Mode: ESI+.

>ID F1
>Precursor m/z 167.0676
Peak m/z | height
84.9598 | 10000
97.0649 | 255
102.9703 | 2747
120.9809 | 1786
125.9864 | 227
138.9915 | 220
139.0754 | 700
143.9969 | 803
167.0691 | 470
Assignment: Likely inorganic or metal-containing ion. This scan alone may not settle the call. Retention time: 3.1 min.

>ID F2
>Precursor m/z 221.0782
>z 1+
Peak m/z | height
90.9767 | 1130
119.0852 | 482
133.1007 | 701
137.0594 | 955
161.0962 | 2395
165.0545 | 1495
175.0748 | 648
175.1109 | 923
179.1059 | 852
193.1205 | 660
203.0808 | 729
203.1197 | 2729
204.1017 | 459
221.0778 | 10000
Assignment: Ion formula probably C10H14NaO4+. This ion alone may not settle the call. Retention time: 3.1 min.

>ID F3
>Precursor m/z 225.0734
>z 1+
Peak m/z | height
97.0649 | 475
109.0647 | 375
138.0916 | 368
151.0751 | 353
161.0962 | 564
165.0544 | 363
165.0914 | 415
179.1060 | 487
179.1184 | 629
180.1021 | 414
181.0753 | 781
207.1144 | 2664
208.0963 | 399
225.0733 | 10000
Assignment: Ion formula C9H14NaO5+; adduct and structure open. This ion alone may not settle the call. Retention time: 3.1 min.

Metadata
Source given for the study: environmental samples
MS platform: Q Exactive
This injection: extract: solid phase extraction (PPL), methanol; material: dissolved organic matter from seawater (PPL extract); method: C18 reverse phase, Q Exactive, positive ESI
Data set: Lab ETNP 2017 and 2018
Accession: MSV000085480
